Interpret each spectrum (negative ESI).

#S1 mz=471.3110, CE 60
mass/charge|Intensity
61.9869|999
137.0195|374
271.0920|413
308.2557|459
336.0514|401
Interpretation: Ion formula probably C29H43O5-. A better scan would help confirm this. Some main peaks are unassigned, so the spectrum may be mixed. Eluted at 5.9 min.

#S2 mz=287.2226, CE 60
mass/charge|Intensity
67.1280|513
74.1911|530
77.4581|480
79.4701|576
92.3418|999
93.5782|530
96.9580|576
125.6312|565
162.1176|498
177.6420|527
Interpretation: The ion is C16H31O4-. A better scan would help confirm this. Some main peaks are unassigned, so the spectrum may be mixed. Eluted at 5.9 min.

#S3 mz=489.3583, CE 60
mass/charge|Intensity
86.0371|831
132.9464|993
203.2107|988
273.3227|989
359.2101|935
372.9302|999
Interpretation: Ion formula probably C30H49O5-. Some main peaks are unassigned, so the spectrum may be mixed. Eluted at 6.0 min.

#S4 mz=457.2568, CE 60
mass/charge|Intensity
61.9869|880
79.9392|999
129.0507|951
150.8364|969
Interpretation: The ion is C25H38NaO6-. This ion alone may not settle the call. Some main peaks are unassigned, so the spectrum may be mixed. Eluted at 6.0 min.

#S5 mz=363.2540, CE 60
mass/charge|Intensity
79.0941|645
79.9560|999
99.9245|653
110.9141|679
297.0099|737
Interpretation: Ion formula probably C22H35O4-. Some main peaks are unassigned, so the spectrum may be mixed. Eluted at 6.1 min.

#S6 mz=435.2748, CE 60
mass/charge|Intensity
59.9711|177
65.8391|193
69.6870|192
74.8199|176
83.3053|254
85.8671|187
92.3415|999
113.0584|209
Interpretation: Ion formula probably C25H39O6-. Some main peaks are unassigned, so the spectrum may be mixed. Eluted at 6.2 min.

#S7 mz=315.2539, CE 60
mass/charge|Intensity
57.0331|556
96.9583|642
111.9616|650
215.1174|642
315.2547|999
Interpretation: Ion formula probably C18H35O4-. Some main peaks are unassigned, so the spectrum may be mixed. Eluted at 6.2 min.

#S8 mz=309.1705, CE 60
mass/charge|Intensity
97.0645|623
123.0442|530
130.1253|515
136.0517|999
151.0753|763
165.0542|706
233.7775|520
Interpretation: Ion formula probably C17H25O5-. Eluted at 6.2 min.

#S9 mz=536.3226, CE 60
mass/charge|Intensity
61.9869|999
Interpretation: Ion formula probably C29H46NO8-. A better scan would help confirm this. Eluted at 6.3 min.

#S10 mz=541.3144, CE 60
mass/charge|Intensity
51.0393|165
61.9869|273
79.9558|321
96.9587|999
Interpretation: Ion formula probably C30H46NaO7-. This ion alone may not settle the call. Some main peaks are unassigned, so the spectrum may be mixed. Eluted at 6.3 min.

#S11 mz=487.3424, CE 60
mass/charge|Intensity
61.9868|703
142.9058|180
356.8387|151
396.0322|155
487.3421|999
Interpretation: Ion formula probably C30H47O5-. Some main peaks are unassigned, so the spectrum may be mixed. Eluted at 6.3 min.

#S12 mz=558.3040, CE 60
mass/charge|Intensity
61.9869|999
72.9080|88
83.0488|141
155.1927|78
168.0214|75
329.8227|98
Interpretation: Ion formula probably C29H45NNaO8-. This ion alone may not settle the call. Eluted at 6.3 min.

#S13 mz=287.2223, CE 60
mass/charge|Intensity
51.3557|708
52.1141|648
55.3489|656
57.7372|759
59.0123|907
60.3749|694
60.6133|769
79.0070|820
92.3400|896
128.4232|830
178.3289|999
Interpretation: Ion formula probably C16H31O4-. A better scan would help confirm this. Some main peaks are unassigned, so the spectrum may be mixed. Eluted at 6.4 min.

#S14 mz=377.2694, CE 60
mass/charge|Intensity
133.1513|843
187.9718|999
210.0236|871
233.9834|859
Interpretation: Ion formula probably C23H37O4-. Some main peaks are unassigned, so the spectrum may be mixed. Eluted at 6.4 min.

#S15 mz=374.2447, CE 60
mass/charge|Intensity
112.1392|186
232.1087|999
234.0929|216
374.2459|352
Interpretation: Ion formula probably C21H32N3O3-. This ion alone may not settle the call. Eluted at 6.4 min.

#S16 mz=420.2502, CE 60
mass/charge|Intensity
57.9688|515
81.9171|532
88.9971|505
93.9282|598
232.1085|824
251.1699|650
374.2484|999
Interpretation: Ion formula probably C22H34N3O5-. A better scan would help confirm this. Eluted at 6.5 min.

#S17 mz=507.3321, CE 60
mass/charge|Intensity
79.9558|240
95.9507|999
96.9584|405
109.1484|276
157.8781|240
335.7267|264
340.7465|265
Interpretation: Ion formula probably C29H47O7-. This ion alone may not settle the call. Some main peaks are unassigned, so the spectrum may be mixed. Eluted at 6.5 min.

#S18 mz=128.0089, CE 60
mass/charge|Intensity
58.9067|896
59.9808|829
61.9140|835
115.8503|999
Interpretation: Likely inorganic or metal-containing ion. Eluted at 6.5 min.

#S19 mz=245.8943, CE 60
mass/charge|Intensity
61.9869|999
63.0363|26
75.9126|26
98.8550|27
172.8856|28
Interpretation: Likely inorganic or metal-containing ion. Eluted at 6.5 min.

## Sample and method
Sample origin: Rattus norvegicus
Mass spectrometer: Thermo Q Exactive Orbitrap
Preparation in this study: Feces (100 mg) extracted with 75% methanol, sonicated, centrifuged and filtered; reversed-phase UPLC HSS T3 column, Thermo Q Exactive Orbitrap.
This injection: material: feces; health: CCl4-induced liver fibrosis; time: 2 weeks; dose: 100 mg/kg body weight; concentration: 100 mg/kg (body weight)
Project: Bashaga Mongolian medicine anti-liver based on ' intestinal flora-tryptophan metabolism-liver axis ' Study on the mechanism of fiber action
